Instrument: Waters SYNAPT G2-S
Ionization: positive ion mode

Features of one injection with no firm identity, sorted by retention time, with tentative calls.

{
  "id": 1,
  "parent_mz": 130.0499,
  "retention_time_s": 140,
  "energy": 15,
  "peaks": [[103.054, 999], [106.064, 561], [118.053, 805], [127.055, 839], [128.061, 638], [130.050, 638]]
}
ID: Composition C5H8NO3+; not identified further. May be an in-source fragment. Much of the strong signal is not assigned to this ion.

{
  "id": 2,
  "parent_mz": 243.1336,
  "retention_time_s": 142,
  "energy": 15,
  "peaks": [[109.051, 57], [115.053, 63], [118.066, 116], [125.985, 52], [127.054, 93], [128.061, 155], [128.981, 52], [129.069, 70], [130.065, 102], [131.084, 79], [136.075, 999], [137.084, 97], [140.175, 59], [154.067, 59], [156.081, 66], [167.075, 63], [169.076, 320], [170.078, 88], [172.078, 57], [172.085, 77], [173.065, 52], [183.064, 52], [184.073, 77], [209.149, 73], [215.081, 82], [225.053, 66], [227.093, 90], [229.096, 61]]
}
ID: Ion C11H19N2O4+, likely [M+H]+ of C11H18N2O4; structure open. Likely class: Carboxylic acids and derivatives. This scan alone may not settle the call.
Structure candidates for C11H18N2O4 [M+H]+, most likely first: C=CCCCC(=O)NC(CCC(N)=O)C(=O)O (in silico) (11%); not listed (89%)
Assigned peaks: m/z 115.053 C9H7+; m/z 118.066 C8H8N+; m/z 127.054 C10H7+; m/z 129.069 C10H9+; m/z 130.065 C9H8N+; m/z 136.075 C8H10NO+; m/z 154.067 C11H8N+; m/z 183.064 C9H11O4+

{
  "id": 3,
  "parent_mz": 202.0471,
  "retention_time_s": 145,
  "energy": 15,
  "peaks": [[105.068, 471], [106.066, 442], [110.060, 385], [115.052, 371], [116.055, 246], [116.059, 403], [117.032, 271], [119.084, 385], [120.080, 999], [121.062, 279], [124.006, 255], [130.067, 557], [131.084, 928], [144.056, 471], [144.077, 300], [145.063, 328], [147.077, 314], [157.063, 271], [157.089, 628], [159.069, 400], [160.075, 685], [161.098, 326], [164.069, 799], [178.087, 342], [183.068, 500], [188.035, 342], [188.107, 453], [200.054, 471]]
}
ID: Tentative composition C9H9NNaO3+. This ion alone may not settle the call. Much of the strong signal is not assigned to this ion.

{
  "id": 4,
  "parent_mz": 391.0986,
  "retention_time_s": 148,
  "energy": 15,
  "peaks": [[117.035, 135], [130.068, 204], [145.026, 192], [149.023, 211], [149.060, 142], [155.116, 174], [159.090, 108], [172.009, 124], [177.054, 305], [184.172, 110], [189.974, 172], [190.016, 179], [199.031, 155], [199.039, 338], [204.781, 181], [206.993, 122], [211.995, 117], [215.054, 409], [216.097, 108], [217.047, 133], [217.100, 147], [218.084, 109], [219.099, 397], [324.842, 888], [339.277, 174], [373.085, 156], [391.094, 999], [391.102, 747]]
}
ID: Tentative composition C17H20NaO9+. This scan alone may not settle the call.

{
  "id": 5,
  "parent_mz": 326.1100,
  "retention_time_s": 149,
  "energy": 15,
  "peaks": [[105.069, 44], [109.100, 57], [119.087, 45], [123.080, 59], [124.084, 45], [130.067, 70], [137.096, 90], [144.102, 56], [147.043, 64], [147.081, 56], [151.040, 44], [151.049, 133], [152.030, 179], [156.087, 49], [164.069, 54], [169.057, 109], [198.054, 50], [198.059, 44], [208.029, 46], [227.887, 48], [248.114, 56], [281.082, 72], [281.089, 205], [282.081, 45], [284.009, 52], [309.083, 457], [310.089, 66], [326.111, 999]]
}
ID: [M+Na]+ of C15H17N3O4, probably indol-3-ylacetylglutamine, NC(=O)CCC(NC(=O)Cc1c[nH]c2ccccc12)C(=O)O. Likely class: Carboxylic acids and derivatives. This scan alone may not settle the call.
Structure candidates for C15H17N3O4 [M+Na]+, most likely first: indol-3-ylacetylglutamine, NC(=O)CCC(NC(=O)Cc1c[nH]c2ccccc12)C(=O)O (70%); NC(=O)CCC(NC(=O)Cc1cc2ccccc2[nH]1)C(=O)O (3%); not listed (27%)
Assigned peaks: m/z 119.087 C9H11+; m/z 123.080 C8H11O+; m/z 124.084 C4H11N3Na+; m/z 137.096 C9H13O+; m/z 144.102 C7H14NO2+; m/z 147.043 C9H7O2+; m/z 147.081 C10H11O+; m/z 151.040 C8H7O3+; m/z 151.049 C5H8N2NaO2+; m/z 164.069 C7H11NNaO2+; m/z 169.057 C5H10N2NaO3+; m/z 281.089 C14H14N2NaO3+; m/z 309.083 C15H14N2NaO4+; m/z 326.111 precursor

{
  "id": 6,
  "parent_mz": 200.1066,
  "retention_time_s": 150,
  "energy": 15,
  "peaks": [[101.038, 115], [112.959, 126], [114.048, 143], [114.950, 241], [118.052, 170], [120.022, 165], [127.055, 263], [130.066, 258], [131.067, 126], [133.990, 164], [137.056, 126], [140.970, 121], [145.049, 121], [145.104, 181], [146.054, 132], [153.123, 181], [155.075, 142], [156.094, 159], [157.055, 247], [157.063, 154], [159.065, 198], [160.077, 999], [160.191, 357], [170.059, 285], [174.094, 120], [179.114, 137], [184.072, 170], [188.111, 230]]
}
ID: Tentative composition C13H14NO+. Much of the strong signal is not assigned to this ion.

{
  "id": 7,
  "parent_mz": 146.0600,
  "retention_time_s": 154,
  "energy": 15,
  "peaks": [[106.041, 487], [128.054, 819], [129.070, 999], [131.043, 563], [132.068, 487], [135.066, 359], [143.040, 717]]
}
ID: Tentative composition C9H8NO+. Much of the strong signal is not assigned to this ion.

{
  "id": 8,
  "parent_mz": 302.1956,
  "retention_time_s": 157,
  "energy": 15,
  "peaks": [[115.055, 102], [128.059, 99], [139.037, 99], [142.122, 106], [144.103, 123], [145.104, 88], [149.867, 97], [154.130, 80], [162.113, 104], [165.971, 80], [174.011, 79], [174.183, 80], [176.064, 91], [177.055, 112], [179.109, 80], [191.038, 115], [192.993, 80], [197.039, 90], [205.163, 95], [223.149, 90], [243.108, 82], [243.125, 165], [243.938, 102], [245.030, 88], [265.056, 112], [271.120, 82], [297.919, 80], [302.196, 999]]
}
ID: Tentative composition C15H28NO5+.

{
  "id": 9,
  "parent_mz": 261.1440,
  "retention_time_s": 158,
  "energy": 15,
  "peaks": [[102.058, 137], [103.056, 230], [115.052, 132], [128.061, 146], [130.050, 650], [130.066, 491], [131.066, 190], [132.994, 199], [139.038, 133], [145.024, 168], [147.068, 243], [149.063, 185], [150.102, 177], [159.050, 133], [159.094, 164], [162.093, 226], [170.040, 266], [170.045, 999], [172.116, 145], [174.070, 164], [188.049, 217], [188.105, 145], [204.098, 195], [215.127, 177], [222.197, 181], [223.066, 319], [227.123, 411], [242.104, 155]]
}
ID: Composition C11H21N2O5+; not identified further. This scan alone may not settle the call. Much of the strong signal is not assigned to this ion.

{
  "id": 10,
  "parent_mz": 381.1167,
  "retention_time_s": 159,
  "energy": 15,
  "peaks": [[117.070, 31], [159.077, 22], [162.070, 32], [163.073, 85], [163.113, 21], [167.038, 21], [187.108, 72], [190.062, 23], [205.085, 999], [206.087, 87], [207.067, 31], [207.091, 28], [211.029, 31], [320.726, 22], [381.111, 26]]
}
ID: Tentative composition C18H21O9+. This scan alone may not settle the call.
Assigned peaks: m/z 205.085 C12H13O3+

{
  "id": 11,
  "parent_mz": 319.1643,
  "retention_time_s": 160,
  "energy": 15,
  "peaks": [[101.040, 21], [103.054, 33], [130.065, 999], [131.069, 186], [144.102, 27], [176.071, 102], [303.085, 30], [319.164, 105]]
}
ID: [M+H]+ of C17H22N2O4; best candidate, uncertain: C[N+](C)(C)CC(CC(=O)[O-])OC(=O)Cc1c[nH]c2ccccc12.
Structure candidates for C17H22N2O4 [M+H]+, most likely first: C[N+](C)(C)CC(CC(=O)[O-])OC(=O)Cc1c[nH]c2ccccc12 (59%); not listed (41%)
Assigned peaks: m/z 130.065 C9H8N+; m/z 176.071 C10H10NO2+; m/z 319.164 precursor

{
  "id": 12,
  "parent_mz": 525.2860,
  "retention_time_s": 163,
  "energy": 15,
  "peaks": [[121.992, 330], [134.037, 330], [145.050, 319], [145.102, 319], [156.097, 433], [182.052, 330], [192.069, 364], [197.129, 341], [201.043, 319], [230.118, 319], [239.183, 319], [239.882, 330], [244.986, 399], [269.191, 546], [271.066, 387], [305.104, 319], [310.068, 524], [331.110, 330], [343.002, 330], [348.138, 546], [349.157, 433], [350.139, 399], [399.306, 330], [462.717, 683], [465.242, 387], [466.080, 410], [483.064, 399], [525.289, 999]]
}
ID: Tentative composition C22H46NaO12+. This ion alone may not settle the call. Much of the strong signal is not assigned to this ion.

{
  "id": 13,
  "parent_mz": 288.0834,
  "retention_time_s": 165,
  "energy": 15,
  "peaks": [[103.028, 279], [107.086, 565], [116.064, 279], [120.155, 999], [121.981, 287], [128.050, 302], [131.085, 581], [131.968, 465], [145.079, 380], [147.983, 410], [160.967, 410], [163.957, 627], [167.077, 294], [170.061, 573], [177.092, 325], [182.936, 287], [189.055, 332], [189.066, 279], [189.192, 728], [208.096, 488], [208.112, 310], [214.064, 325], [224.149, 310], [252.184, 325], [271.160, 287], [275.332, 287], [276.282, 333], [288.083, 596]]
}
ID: By mass alone: 128.050 C9H6N+, 107.086 C8H11+.

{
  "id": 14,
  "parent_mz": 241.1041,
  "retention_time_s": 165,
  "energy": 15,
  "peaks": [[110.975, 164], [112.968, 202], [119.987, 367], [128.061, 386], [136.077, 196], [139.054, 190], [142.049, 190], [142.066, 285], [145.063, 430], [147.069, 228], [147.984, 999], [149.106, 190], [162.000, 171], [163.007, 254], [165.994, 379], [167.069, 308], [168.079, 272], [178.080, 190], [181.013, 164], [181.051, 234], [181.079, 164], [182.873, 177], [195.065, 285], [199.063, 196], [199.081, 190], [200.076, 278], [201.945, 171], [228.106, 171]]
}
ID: No annotation.

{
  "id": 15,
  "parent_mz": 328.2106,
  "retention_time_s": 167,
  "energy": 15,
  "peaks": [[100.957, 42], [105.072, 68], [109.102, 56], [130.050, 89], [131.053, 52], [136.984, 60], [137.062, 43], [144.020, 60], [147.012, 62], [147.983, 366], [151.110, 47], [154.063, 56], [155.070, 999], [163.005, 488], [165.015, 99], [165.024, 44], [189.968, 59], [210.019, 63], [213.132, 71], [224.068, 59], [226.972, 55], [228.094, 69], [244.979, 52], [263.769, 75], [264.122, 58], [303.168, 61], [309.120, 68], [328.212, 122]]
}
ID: By mass alone: 130.050 C5H8NO3+, 109.102 C8H13+.
